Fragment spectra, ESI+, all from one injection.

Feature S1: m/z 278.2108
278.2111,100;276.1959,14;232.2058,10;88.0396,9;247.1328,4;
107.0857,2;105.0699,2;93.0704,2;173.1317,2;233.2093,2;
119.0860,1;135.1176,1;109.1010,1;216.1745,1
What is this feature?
Ion C17H28NO2+, likely [M+H]+ of C17H27NO2; structure open. Estimated probability 0.93. Eluted at 6.7 min.
Fragment ions: m/z 278.2111 C17H28NO2+ (precursor); m/z 232.2058 C16H26N+ loss of CH2O2; m/z 216.1745 C15H22N+ loss of C2H6O2; m/z 173.1317 C13H17+ loss of C4H11NO2; m/z 119.0860 C9H11+ loss of C8H17NO2; m/z 109.1010 C8H13+ loss of C9H15NO2; m/z 107.0857 C8H11+ loss of C9H17NO2; m/z 105.0699 C8H9+ loss of C9H19NO2; m/z 93.0704 C7H9+ loss of C10H19NO2; m/z 88.0396 C3H6NO2+ loss of C14H22

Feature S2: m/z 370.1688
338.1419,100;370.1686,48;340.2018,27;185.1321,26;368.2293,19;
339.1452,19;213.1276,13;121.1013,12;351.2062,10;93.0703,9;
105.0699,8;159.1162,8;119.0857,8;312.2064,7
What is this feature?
Precursor loses CH4O to 338.1419. Low-mass fragments fit 159.1162 C12H15+, 119.0857 C9H11+, 105.0699 C8H9+, 93.0703 C7H9+. Eluted at 7.1 min.

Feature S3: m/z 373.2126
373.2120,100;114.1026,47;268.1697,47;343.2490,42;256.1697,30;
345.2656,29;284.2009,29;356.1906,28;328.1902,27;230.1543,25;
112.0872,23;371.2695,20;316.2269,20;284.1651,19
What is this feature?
Precursor loses CH3NO to 328.1902. Eluted at 7.3 min.

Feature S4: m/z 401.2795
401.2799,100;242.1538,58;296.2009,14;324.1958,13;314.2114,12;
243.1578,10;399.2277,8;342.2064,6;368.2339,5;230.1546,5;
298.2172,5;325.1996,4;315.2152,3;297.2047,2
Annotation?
Tentative composition C24H37N2O3+. Estimated probability 0.51. Eluted at 7.1 min.
Fragment ions: m/z 401.2799 C24H37N2O3+ (precursor); m/z 342.2064 C21H28NO3+ loss of C3H9N; m/z 324.1958 C21H26NO2+ loss of C3H11NO; m/z 314.2114 C20H28NO2+ loss of C4H9NO; m/z 298.2172 C20H28NO+ loss of C4H9NO2; m/z 296.2009 C20H26NO+ loss of C4H11NO2; m/z 242.1538 C16H20NO+ loss of C8H17NO2; m/z 230.1546 C15H20NO+ loss of C9H17NO2

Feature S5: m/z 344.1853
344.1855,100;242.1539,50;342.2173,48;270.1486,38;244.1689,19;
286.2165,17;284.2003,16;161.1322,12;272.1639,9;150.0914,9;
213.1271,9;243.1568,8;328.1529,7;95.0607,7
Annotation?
Tentative composition C20H26NO4+. Estimated probability 0.84. Eluted at 7.2 min.
Fragment ions: m/z 344.1855 C20H26NO4+ (precursor); m/z 328.1529 C19H22NO4+ loss of CH4; m/z 272.1639 C17H22NO2+ loss of C3H4O2; m/z 270.1486 C17H20NO2+ loss of C3H6O2; m/z 244.1689 C16H22NO+ loss of C4H4O3; m/z 242.1539 C16H20NO+ loss of C4H6O3; m/z 213.1271 C15H17O+ loss of C5H9NO3; m/z 161.1322 C12H17+ loss of C8H9NO4; m/z 150.0914 C9H12NO+ loss of C11H14O3

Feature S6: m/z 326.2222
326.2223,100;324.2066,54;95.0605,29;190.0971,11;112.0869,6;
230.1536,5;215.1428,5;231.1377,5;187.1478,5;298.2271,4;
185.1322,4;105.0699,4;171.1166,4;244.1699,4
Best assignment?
Ion formula C20H28N3O+; adduct and structure open. This ion alone may not settle the call. Eluted at 7.2 min.

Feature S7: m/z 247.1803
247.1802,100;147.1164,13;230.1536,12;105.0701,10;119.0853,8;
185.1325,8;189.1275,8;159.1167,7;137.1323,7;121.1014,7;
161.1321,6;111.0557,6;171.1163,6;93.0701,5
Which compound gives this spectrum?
Tentative composition C15H23N2O+. This scan alone may not settle the call. Estimated probability 0.67. Eluted at 6.6 min.
Fragment ions: m/z 247.1802 C15H23N2O+ (precursor); m/z 230.1536 C15H20NO+ loss of NH3; m/z 189.1275 C13H17O+ loss of C2H6N2; m/z 185.1325 C14H17+ loss of CH6N2O; m/z 171.1163 C13H15+ loss of C2H8N2O; m/z 161.1321 C12H17+ loss of C3H6N2O; m/z 159.1167 C12H15+ loss of C3H8N2O; m/z 147.1164 C11H15+ loss of C4H8N2O; m/z 137.1323 C10H17+ loss of C5H6N2O; m/z 119.0853 C9H11+ loss of C6H12N2O; m/z 111.0557 C5H7N2O+ loss of C10H16; m/z 105.0701 C8H9+ loss of C7H14N2O; m/z 93.0701 C7H9+ loss of C8H14N2O

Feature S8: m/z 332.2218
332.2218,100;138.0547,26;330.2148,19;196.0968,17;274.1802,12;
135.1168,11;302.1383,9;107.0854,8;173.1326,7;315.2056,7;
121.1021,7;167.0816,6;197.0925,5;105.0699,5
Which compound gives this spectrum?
Tentative composition C20H30NO3+. Estimated probability 0.64. Eluted at 6.6 min.
Fragment ions: m/z 274.1802 C17H24NO2+ loss of C3H6O; m/z 196.0968 C10H14NO3+ loss of C10H16; m/z 173.1326 C13H17+ loss of C7H13NO3; m/z 138.0547 C7H8NO2+ loss of C13H22O; m/z 107.0854 C8H11+; m/z 105.0699 C8H9+

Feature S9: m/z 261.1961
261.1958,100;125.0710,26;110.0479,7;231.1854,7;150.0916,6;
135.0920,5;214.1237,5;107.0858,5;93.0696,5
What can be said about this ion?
Tentative composition C16H25N2O+. Estimated probability 0.73. Eluted at 7.1 min.
Fragment ions: m/z 261.1958 C16H25N2O+ (precursor); m/z 231.1854 C15H23N2+ loss of CH2O; m/z 150.0916 C9H12NO+ loss of C7H13N; m/z 135.0920 C8H11N2+ loss of C8H14O; m/z 125.0710 C6H9N2O+ loss of C10H16; m/z 110.0479 C5H6N2O+•; m/z 107.0858 C8H11+ loss of C8H14N2O; m/z 93.0696 C7H9+ loss of C9H16N2O

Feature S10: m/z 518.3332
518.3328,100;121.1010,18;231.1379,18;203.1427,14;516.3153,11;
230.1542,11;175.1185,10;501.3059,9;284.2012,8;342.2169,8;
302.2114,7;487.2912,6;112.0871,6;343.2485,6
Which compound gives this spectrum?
Precursor loses NH3 to 501.3059, CH5N to 487.2912. Eluted at 7.1 min.

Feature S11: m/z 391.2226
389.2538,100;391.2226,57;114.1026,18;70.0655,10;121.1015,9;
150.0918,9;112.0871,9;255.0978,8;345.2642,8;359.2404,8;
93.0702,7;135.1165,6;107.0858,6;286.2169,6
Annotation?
Low-mass fragments fit 150.0918 C9H12NO+, 107.0858 C8H11+, 93.0702 C7H9+, 70.0655 C4H8N+. Eluted at 7.2 min.

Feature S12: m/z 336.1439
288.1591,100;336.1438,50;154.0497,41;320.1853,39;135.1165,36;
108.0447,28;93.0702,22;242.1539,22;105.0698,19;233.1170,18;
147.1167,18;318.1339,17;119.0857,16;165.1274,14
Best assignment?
Ion C17H22NO6+, likely [M+H]+ of C17H21NO6; structure open. This scan alone may not settle the call. Estimated probability 0.79. Eluted at 6.9 min.
Fragment ions: m/z 336.1438 C17H22NO6+ (precursor); m/z 318.1339 C17H20NO5+ loss of H2O; m/z 233.1170 C14H17O3+ loss of C3H5NO3; m/z 165.1274 C11H17O+ loss of C6H5NO5; m/z 154.0497 C7H8NO3+ loss of C10H14O3; m/z 147.1167 C11H15+ loss of C6H7NO6; m/z 119.0857 C9H11+; m/z 108.0447 C6H6NO+; m/z 105.0698 C8H9+; m/z 93.0702 C7H9+

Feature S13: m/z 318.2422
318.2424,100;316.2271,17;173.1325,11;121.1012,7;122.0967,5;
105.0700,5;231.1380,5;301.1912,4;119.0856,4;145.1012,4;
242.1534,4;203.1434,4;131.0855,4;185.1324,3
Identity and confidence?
Ion formula C20H32NO2+; adduct and structure open. Estimated probability 0.97. Eluted at 7.2 min.
Fragment ions: m/z 318.2424 C20H32NO2+ (precursor); m/z 231.1380 C15H19O2+ loss of C5H13N; m/z 203.1434 C14H19O+ loss of C6H13NO; m/z 185.1324 C14H17+ loss of C6H15NO2; m/z 173.1325 C13H17+ loss of C7H15NO2; m/z 145.1012 C11H13+ loss of C9H19NO2; m/z 131.0855 C10H11+ loss of C10H21NO2; m/z 122.0967 C8H12N+ loss of C12H20O2; m/z 119.0856 C9H11+ loss of C11H21NO2; m/z 105.0700 C8H9+

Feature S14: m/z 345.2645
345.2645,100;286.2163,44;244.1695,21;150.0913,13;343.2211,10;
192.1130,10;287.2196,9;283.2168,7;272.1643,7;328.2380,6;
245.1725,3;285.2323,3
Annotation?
Ion C20H33N4O+, likely [M+H]+ of C20H32N4O; structure open. Estimated probability 0.80. Eluted at 7.1 min.
Fragment ions: m/z 345.2645 C20H33N4O+ (precursor); m/z 328.2380 C20H30N3O+ loss of NH3; m/z 286.2163 C19H28NO+ loss of CH5N3; m/z 285.2323 C19H29N2+ loss of CH4N2O; m/z 283.2168 C19H27N2+ loss of CH6N2O; m/z 244.1695 C16H22NO+ loss of C4H11N3; m/z 192.1130 C10H14N3O+ loss of C10H19N; m/z 150.0913 C9H12NO+ loss of C11H21N3

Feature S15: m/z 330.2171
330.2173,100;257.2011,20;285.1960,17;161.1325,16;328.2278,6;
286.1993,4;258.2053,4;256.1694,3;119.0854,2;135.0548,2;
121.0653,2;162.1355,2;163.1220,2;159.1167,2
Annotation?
Precursor loses CH3NO to 285.1960. Low-mass fragments fit 163.1220 C10H15N2+, 161.1325 C12H17+, 159.1167 C12H15+, 121.0653 C8H9O+, 119.0854 C9H11+. Candidate ion formulas, none certain: C19H28N3O2+ (score 0.33, explains 83%). Eluted at 6.7 min.

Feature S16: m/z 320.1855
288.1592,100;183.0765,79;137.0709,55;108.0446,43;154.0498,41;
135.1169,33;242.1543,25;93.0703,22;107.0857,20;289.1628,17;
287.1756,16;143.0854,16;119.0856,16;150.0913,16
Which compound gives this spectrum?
Ion C18H26NO4+, likely [M+H]+ of C18H25NO4; structure open. Estimated probability 0.81. Eluted at 6.9 min.
Fragment ions: m/z 288.1592 C17H22NO3+ loss of CH4O; m/z 242.1543 C16H20NO+ loss of C2H6O3; m/z 154.0498 C7H8NO3+ loss of C11H18O; m/z 150.0913 C9H12NO+ loss of C9H14O3; m/z 143.0854 C11H11+ loss of C7H15NO4; m/z 119.0856 C9H11+; m/z 108.0446 C6H6NO+; m/z 107.0857 C8H11+; m/z 93.0703 C7H9+

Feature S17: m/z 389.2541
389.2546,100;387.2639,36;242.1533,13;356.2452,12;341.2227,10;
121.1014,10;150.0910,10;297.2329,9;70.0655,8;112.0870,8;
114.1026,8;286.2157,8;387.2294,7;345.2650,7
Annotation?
Precursor loses CO2 to 345.2650. Low-mass fragments fit 150.0910 C9H12NO+, 70.0655 C4H8N+. Eluted at 7.2 min.

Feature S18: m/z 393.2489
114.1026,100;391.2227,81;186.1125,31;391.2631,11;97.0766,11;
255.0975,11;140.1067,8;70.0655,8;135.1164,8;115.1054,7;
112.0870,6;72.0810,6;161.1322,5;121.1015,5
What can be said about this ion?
Tentative composition C20H33N4O4+. Estimated probability 0.58. Eluted at 7.1 min.
Fragment ions: m/z 186.1125 C9H16NO3+; m/z 161.1322 C12H17+; m/z 140.1067 C8H14NO+; m/z 114.1026 C5H12N3+; m/z 112.0870 C5H10N3+; m/z 97.0766 C5H9N2+; m/z 72.0810 C4H10N+; m/z 70.0655 C4H8N+

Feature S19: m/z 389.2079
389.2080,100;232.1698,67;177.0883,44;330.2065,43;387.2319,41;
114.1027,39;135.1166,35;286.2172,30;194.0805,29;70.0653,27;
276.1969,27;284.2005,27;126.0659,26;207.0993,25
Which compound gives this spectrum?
Low-mass fragments fit 126.0659 C5H8N3O+, 70.0653 C4H8N+. Eluted at 6.8 min.

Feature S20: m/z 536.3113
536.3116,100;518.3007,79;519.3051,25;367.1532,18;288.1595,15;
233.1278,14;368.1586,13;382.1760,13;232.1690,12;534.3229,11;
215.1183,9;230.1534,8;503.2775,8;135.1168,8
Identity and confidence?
Tentative composition C31H42N3O5+. Estimated probability 0.68. Eluted at 7.2 min.
Fragment ions: m/z 536.3116 C31H42N3O5+ (precursor); m/z 518.3007 C31H40N3O4+ loss of H2O; m/z 503.2775 C30H37N3O4+•; m/z 382.1760 C21H24N3O4+ loss of C10H18O; m/z 368.1586 C20H22N3O4+ loss of C11H20O; m/z 367.1532 C22H23O5+ loss of C9H19N3; m/z 288.1595 C17H22NO3+; m/z 233.1278 C13H17N2O2+; m/z 232.1690 C15H22NO+; m/z 230.1534 C15H20NO+; m/z 215.1183 C13H15N2O+

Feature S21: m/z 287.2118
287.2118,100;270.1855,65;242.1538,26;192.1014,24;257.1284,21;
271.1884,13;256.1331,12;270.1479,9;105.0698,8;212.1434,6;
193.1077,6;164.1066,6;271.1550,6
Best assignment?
Tentative composition C18H27N2O+. Estimated probability 0.64. Eluted at 6.8 min.
Chance of each structure for C18H26N2O [M+H]+: 2-(3,3-dimethyl-4H-isoquinolin-1-yl)-5-methylhexanamide, CC(C)CCC(C(N)=O)C1=NC(C)(C)Cc2ccccc21 (17%); not listed (83%)
Fragment ions: m/z 287.2118 C18H27N2O+ (precursor); m/z 270.1855 C18H24NO+ loss of NH3; m/z 242.1538 C16H20NO+ loss of C2H7N; m/z 212.1434 C15H18N+ loss of C3H9NO; m/z 164.1066 C10H14NO+ loss of C8H13N; m/z 105.0698 C8H9+ loss of C10H18N2O

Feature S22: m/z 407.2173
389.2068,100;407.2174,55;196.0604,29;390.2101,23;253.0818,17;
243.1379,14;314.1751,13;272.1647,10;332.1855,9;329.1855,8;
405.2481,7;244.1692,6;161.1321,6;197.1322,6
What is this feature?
Reads as metal adduct ion. Estimated probability 0.57. Eluted at 6.7 min.

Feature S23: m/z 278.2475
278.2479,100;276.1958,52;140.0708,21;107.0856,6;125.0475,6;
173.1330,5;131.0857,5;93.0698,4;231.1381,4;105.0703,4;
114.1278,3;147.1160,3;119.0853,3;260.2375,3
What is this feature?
Tentative composition C18H32NO+. Eluted at 7.1 min.

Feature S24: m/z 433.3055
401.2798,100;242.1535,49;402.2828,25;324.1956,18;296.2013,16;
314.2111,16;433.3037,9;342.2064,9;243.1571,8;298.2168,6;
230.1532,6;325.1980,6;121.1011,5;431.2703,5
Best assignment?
Precursor loses CH4O to 401.2798. Candidate ion formulas, none certain: C25H41N2O4+ (score 0.27, explains 49%). Eluted at 7.2 min.

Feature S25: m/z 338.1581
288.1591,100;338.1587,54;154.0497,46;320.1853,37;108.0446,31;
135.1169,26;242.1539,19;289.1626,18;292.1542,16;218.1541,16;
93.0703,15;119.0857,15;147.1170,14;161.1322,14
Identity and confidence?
Low-mass fragments fit 161.1322 C12H17+, 154.0497 C7H8NO3+, 147.1170 C11H15+, 119.0857 C9H11+, 108.0446 C6H6NO+, 93.0703 C7H9+. Eluted at 6.9 min.

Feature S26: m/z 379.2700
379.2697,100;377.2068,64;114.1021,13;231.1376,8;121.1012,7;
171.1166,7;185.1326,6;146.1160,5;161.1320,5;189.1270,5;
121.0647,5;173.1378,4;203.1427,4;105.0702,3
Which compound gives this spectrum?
Tentative composition C20H35N4O3+. This ion alone may not settle the call. Eluted at 6.8 min.

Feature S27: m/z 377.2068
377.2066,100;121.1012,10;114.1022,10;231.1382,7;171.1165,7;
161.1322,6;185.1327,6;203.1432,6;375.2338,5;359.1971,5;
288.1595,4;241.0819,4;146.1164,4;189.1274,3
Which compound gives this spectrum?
Precursor loses H2O to 359.1971. Low-mass fragments fit 171.1165 C13H15+, 161.1322 C12H17+, 114.1022 C5H12N3+. Eluted at 6.8 min.

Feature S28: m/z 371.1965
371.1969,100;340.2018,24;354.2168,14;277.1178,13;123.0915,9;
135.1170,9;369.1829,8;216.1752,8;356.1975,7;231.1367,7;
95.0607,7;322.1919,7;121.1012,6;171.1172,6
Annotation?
Low-mass fragments fit 171.1172 C13H15+, 123.0915 C7H11N2+, 95.0607 C5H7N2+. Eluted at 6.9 min.

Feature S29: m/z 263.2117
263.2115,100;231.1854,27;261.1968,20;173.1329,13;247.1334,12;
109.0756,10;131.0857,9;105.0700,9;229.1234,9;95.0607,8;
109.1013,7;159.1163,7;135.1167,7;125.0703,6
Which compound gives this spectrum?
Ion formula C16H27N2O+; adduct and structure open. This scan alone may not settle the call. Estimated probability 0.93. Eluted at 7.2 min.
Fragment ions: m/z 263.2115 C16H27N2O+ (precursor); m/z 231.1854 C15H23N2+ loss of CH4O; m/z 173.1329 C13H17+ loss of C3H10N2O; m/z 159.1163 C12H15+ loss of C4H12N2O; m/z 131.0857 C10H11+ loss of C6H16N2O; m/z 125.0703 C6H9N2O+ loss of C10H18; m/z 109.1013 C8H13+ loss of C8H14N2O; m/z 109.0756 C6H9N2+ loss of C10H18O; m/z 105.0700 C8H9+ loss of C8H18N2O; m/z 95.0607 C5H7N2+ loss of C11H20O

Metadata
Organism: Dysidea (sponge)
Study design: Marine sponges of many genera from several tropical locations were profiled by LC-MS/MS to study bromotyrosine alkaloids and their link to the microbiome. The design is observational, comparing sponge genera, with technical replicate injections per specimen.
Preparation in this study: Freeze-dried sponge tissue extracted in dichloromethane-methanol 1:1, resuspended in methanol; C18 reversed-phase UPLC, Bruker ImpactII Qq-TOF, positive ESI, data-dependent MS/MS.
Run details: extract: dichloromethane-methanol (1:1); material: frozen sponge tissue; setting: Solomon Islands; method: C18 reversed phase, positive ESI, Bruker ImpactII Qq-TOF
Dataset: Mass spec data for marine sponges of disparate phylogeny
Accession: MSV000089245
